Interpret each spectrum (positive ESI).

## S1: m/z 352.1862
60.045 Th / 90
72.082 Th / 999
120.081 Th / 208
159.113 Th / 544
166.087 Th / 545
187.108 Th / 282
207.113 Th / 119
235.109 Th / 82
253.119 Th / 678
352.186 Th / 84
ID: Likely Val-Ser-Phe, CC(C)C(N)C(=O)NC(CO)C(=O)NC(Cc1ccccc1)C(=O)O or a close isomer (C17H25N3O5, [M+H]+). Estimated probability 0.74. It comes off at 447 s.
Chance of each structure for C17H25N3O5 [M+H]+: Val-Ser-Phe, CC(C)C(N)C(=O)NC(CO)C(=O)NC(Cc1ccccc1)C(=O)O (0.74); not listed (0.26)
Peak assignments: 60.045 = C2H6NO+; 72.082 = C4H10N+; 120.081 = C8H10N+; 159.113 = C7H15N2O2+; 166.087 = C9H12NO2+; 187.108 = C8H15N2O3+; 207.113 = C11H15N2O2+; 235.109 = C12H15N2O3+; 253.119 = C12H17N2O4+ loss of C5H9NO; 352.186 = C17H26N3O5+ (precursor)

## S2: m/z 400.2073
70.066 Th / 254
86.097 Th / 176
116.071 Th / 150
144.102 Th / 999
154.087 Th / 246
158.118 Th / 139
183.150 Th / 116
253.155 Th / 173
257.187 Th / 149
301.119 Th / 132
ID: Formula candidates: C18H30N3O7+ 0.57. Top candidate: [M+H]+ of C18H29N3O7. Under C18H30N3O7+: peaks explained: 301.119 C16H17N2O4+, 257.187 C13H25N2O3+, 253.155 C13H21N2O3+, 183.150 C10H19N2O+, 158.118 C8H16NO2+, 154.087 C8H12NO2+, 144.102 C7H14NO2+, 116.071 C5H10NO2+, 86.097 C5H12N+, 70.066 C4H8N+. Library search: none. It comes off at 446 s.

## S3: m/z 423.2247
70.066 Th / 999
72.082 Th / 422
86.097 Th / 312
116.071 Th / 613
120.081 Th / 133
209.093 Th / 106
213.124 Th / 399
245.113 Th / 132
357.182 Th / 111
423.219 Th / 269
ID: Small ions: 120.081 C8H10N+, 116.071 C5H10NO2+, 86.097 C5H12N+, 72.082 C4H10N+, 70.066 C4H8N+. Commonly read as 86.097 (leucine or isoleucine immonium), 70.066 (proline immonium), though other structures fit. No confident formula. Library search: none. It comes off at 447 s.

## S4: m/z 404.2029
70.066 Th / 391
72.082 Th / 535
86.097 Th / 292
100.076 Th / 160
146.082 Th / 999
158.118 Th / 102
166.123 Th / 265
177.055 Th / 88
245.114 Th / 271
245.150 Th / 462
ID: Tentative composition C17H30N3O8+. Another ion of the same compound would help confirm this. Estimated probability 0.72. It comes off at 447 s.
Peak assignments: 70.066 = C4H8N+; 72.082 = C4H10N+; 86.097 = C5H12N+; 100.076 = C5H10NO+; 146.082 = C6H12NO3+; 158.118 = C8H16NO2+; 166.123 = C10H16NO+; 177.055 = C10H9O3+; 245.114 = C10H17N2O5+; 245.150 = C11H21N2O4+

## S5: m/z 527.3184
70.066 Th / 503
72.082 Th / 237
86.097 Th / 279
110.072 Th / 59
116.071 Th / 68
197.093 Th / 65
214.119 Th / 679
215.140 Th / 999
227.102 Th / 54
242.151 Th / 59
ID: Small ions: 116.071 C5H10NO2+, 110.072 C5H8N3+, 86.097 C5H12N+, 70.066 C4H8N+. Commonly read as 86.097 (leucine or isoleucine immonium), 70.066 (proline immonium), though other structures fit. Formula candidates: C24H43N6O7+ 0.10. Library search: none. It comes off at 448 s.

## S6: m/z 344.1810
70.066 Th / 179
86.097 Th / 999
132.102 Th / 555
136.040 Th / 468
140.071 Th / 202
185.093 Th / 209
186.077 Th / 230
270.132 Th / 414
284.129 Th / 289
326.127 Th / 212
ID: Tentative composition C15H26N3O6+. Estimated probability 0.52. It comes off at 450 s.
Peak assignments: 70.066 = C4H8N+; 86.097 = C5H12N+; 132.102 = C6H14NO2+; 136.040 = C7H6NO2+; 140.071 = C7H10NO2+; 185.093 = C8H13N2O3+; 186.077 = C8H12NO4+

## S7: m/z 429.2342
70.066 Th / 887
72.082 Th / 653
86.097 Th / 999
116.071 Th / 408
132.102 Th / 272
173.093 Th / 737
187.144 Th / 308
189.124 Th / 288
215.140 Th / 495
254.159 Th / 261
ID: Tentative composition C19H33N4O7+. Estimated probability 0.56. It comes off at 447 s.
Peak assignments: 70.066 = C4H8N+; 72.082 = C4H10N+; 86.097 = C5H12N+; 116.071 = C5H10NO2+; 132.102 = C6H14NO2+; 173.093 = C7H13N2O3+; 187.144 = C9H19N2O2+; 189.124 = C8H17N2O3+; 215.140 = C10H19N2O3+

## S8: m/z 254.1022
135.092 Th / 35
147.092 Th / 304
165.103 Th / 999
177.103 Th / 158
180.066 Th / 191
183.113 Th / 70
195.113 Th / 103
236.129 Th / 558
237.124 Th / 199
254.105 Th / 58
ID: Tentative composition C12H16NO5+. Another ion of the same compound would help confirm this. Some main peaks are unassigned, so the spectrum may be mixed. It comes off at 446 s.

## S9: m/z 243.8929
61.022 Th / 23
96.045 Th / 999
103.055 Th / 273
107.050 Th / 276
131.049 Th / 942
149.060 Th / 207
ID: No confident formula. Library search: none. It comes off at 446 s.

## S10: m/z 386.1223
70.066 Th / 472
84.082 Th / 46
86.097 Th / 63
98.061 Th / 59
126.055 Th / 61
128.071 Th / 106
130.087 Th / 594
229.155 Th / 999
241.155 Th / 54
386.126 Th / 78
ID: Small ions: 130.087 C6H12NO2+, 128.071 C6H10NO2+, 126.055 C6H8NO2+, 98.061 C5H8NO+, 86.097 C5H12N+, 70.066 C4H8N+. Commonly read as 70.066 (proline immonium), though other structures fit. Formula candidates: C12H24N3O9S+ 0.32. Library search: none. It comes off at 448 s.

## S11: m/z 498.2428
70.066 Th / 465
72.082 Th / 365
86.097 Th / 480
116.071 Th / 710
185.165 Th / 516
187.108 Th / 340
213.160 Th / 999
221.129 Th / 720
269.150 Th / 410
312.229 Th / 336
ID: Small ions: 116.071 C5H10NO2+, 86.097 C5H12N+, 72.082 C4H10N+, 70.066 C4H8N+. Commonly read as 86.097 (leucine or isoleucine immonium), 70.066 (proline immonium), though other structures fit. No confident formula. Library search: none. It comes off at 450 s.

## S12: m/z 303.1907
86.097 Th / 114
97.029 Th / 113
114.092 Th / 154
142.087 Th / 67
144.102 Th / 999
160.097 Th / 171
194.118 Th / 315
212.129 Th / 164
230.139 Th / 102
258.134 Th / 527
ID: Tentative composition C14H27N2O5+. Estimated probability 0.82. It comes off at 448 s.
Peak assignments: 86.097 = C5H12N+; 97.029 = C5H5O2+; 114.092 = C6H12NO+; 142.087 = C7H12NO2+; 144.102 = C7H14NO2+; 160.097 = C7H14NO3+; 194.118 = C11H16NO2+; 212.129 = C11H18NO3+ loss of C3H9NO2; 230.139 = C11H20NO4+ loss of C3H7NO; 258.134 = C12H20NO5+ loss of C2H7N

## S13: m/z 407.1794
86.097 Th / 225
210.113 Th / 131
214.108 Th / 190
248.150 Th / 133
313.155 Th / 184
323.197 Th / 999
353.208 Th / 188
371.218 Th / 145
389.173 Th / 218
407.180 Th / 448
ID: Small ions: 86.097 C5H12N+. Commonly read as 86.097 (leucine or isoleucine immonium), though other structures fit. Formula candidates: C18H28N2NaO7+ 0.17. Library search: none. It comes off at 449 s.

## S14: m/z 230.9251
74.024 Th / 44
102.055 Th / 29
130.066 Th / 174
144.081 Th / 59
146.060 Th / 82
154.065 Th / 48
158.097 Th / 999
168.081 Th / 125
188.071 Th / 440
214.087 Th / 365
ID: No confident formula. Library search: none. It comes off at 448 s.

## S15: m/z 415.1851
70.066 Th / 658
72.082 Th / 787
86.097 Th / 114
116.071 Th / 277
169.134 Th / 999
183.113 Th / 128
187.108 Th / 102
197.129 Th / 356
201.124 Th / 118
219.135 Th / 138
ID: Tentative composition C22H27N2O6+. Estimated probability 0.56. It comes off at 449 s.
Peak assignments: 70.066 = C4H8N+; 72.082 = C4H10N+; 86.097 = C5H12N+; 116.071 = C5H10NO2+; 169.134 = C9H17N2O+; 183.113 = C9H15N2O2+; 187.108 = C8H15N2O3+; 197.129 = C10H17N2O2+; 201.124 = C9H17N2O3+; 219.135 = C9H19N2O4+

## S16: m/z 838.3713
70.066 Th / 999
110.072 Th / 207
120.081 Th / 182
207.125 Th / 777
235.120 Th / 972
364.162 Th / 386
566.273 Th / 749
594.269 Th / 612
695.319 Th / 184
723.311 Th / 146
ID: Small ions: 120.081 C8H10N+, 110.072 C5H8N3+, 70.066 C4H8N+. Commonly read as 120.081 (phenylalanine immonium), 110.072 (histidine immonium), 70.066 (proline immonium), though other structures fit. No confident formula. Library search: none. It comes off at 448 s.

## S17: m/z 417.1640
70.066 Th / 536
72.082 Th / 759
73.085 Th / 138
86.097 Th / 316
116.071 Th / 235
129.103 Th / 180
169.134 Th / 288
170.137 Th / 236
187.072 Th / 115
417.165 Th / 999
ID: Small ions: 169.134 C9H17N2O+, 129.103 C6H13N2O+, 116.071 C5H10NO2+, 86.097 C5H12N+, 72.082 C4H10N+, 70.066 C4H8N+. Commonly read as 86.097 (leucine or isoleucine immonium), 70.066 (proline immonium), though other structures fit. Formula candidates: C21H25N2O7+ 0.13. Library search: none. It comes off at 448 s.

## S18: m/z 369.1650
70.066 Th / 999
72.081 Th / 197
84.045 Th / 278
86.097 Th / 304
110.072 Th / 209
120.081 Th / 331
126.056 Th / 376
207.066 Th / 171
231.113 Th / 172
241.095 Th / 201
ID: Tentative composition C17H25N2O7+. Another ion of the same compound would help confirm this. Estimated probability 0.75. It comes off at 447 s.
Peak assignments: 70.066 = C4H8N+; 72.081 = C4H10N+; 84.045 = C4H6NO+; 86.097 = C5H12N+; 120.081 = C8H10N+; 126.056 = C6H8NO2+; 207.066 = C11H11O4+; 231.113 = C13H15N2O2+; 241.095 = C11H15NO5+•

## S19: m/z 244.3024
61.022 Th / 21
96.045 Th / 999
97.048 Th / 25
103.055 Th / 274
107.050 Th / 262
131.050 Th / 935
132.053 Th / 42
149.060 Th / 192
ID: No confident formula. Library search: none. It comes off at 447 s.

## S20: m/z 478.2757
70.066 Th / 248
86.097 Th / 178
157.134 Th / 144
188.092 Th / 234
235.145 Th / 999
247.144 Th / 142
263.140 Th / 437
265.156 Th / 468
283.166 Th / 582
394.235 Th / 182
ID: Small ions: 157.134 C8H17N2O+, 86.097 C5H12N+, 70.066 C4H8N+. Commonly read as 86.097 (leucine or isoleucine immonium), 70.066 (proline immonium), though other structures fit. No confident formula. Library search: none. It comes off at 449 s.

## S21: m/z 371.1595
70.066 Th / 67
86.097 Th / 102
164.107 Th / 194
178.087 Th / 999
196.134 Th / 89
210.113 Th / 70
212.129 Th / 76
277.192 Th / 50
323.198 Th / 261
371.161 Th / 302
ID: Formula candidates: C20H23N2O5+ 0.90. Top candidate: [M+H]+ of C20H22N2O5. Under C20H23N2O5+: fragments: 212.129 C11H18NO3+, 210.113 C11H16NO3+, 196.134 C11H18NO2+, 178.087 C10H12NO2+, 164.107 C10H14NO+, 86.097 C5H12N+, 70.066 C4H8N+. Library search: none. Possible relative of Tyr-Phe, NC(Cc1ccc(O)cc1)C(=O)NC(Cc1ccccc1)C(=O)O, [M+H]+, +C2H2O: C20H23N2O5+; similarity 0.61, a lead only. It comes off at 447 s.

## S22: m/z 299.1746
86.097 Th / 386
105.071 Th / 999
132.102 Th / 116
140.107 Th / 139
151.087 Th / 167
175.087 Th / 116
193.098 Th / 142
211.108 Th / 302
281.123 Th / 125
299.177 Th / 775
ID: Small ions: 151.087 C8H11N2O+, 140.107 C8H14NO+, 132.102 C6H14NO2+, 105.071 C8H9+, 86.097 C5H12N+. Commonly read as 86.097 (leucine or isoleucine immonium), though other structures fit. No confident formula. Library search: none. It comes off at 449 s.

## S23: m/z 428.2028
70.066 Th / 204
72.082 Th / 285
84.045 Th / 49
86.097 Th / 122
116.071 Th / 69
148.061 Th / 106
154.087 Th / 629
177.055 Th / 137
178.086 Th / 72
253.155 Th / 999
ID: Small ions: 154.087 C8H12NO2+, 148.061 C5H10NO4+, 116.071 C5H10NO2+, 86.097 C5H12N+, 72.082 C4H10N+. Formula candidates: C19H30N3O8+ 0.18. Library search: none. It comes off at 447 s.

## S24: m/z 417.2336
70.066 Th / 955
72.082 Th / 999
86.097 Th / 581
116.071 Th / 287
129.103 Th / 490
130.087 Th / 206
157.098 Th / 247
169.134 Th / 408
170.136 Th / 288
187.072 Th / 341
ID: Small ions: 169.134 C9H17N2O+, 157.098 C7H13N2O2+, 130.087 C6H12NO2+, 129.103 C6H13N2O+, 116.071 C5H10NO2+, 86.097 C5H12N+, 72.082 C4H10N+, 70.066 C4H8N+. Commonly read as 86.097 (leucine or isoleucine immonium), 70.066 (proline immonium), though other structures fit. Formula candidates: C18H33N4O7+ 0.09. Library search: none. It comes off at 449 s.

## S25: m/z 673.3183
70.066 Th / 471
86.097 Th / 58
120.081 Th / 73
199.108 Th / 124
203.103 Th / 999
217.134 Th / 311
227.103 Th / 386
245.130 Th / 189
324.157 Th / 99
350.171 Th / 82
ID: Tentative composition C32H45N6O10+. Estimated probability 0.54. It comes off at 447 s.
Peak assignments: 70.066 = C4H8N+; 86.097 = C5H12N+; 120.081 = C8H10N+; 199.108 = C9H15N2O3+; 203.103 = C8H15N2O4+; 217.134 = C13H17N2O+; 227.103 = C10H15N2O4+; 245.130 = C14H17N2O2+; 324.157 = C15H22N3O5+

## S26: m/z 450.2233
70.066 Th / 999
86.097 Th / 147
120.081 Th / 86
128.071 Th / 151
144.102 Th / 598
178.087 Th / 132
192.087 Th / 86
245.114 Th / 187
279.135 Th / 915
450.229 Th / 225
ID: Likely formula C22H31N3O7 ([M+H]+, ion C22H32N3O7+). Estimated probability 0.81. It comes off at 448 s.
Peak assignments: 70.066 = C4H8N+; 86.097 = C5H12N+; 120.081 = C8H10N+; 128.071 = C6H10NO2+; 144.102 = C7H14NO2+; 178.087 = C10H12NO2+; 192.087 = C7H14NO5+; 245.114 = C10H17N2O5+; 279.135 = C14H19N2O4+; 450.229 = C22H32N3O7+ (precursor)

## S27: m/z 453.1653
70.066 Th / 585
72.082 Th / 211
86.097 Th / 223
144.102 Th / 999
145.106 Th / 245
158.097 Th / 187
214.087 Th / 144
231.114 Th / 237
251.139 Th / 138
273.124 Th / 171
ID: Formula candidates: C24H25N2O7+ 0.70. Top candidate: [M+H]+ of C24H24N2O7. Under C24H25N2O7+: assigned ions: 273.124 C15H17N2O3+, 251.139 C13H19N2O3+, 231.114 C13H15N2O2+, 214.087 C13H12NO2+, 158.097 C11H12N+, 144.102 C7H14NO2+, 86.097 C5H12N+, 72.082 C4H10N+, 70.066 C4H8N+. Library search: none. It comes off at 447 s.

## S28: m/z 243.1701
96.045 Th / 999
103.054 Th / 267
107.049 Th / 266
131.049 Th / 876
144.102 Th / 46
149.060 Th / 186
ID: Tentative composition C12H23N2O3+. Class: Carboxylic acids and derivatives. A better scan would help confirm this. Estimated probability 0.89. It comes off at 447 s.
Peak assignments: 96.045 = C5H6NO+; 103.054 = C8H7+; 107.049 = C7H7O+; 131.049 = C9H7O+; 144.102 = C7H14NO2+ loss of C5H9NO

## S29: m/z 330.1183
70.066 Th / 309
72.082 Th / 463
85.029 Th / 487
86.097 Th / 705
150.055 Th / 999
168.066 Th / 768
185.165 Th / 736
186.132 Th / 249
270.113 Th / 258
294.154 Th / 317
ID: Likely Lithospermoside, N#CC=C1C=CC(O)C(O)C1OC1OC(CO)C(O)C(O)C1O or a close isomer (C14H19NO8, [M+H]+). Estimated probability 0.71. It comes off at 448 s.
Chance of each structure for C14H19NO8 [M+H]+: Lithospermoside, N#CC=C1C=CC(O)C(O)C1OC1OC(CO)C(O)C(O)C1O (0.16); not listed (0.84)
Peak assignments: 70.066 = C4H8N+; 72.082 = C4H10N+; 85.029 = C4H5O2+; 86.097 = C5H12N+; 150.055 = C8H8NO2+; 168.066 = C8H10NO3+

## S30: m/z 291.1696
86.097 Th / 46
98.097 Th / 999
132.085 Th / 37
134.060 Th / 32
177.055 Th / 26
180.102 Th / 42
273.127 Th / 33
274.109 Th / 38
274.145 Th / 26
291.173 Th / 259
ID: Tentative composition C16H23N2O3+. Estimated probability 0.54. It comes off at 449 s.
Peak assignments: 86.097 = C5H12N+; 98.097 = C6H12N+; 180.102 = C10H14NO2+; 291.173 = C16H23N2O3+ (precursor)

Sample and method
Source given for the study: cereal vinegar sediment (food)
Mass spectrometer: Q Exactive HF-X
Extract: 80% methanol
Material: cereal vinegar sediment
Method: positive mode, HSS T3, Q Exactive HF-X
Project: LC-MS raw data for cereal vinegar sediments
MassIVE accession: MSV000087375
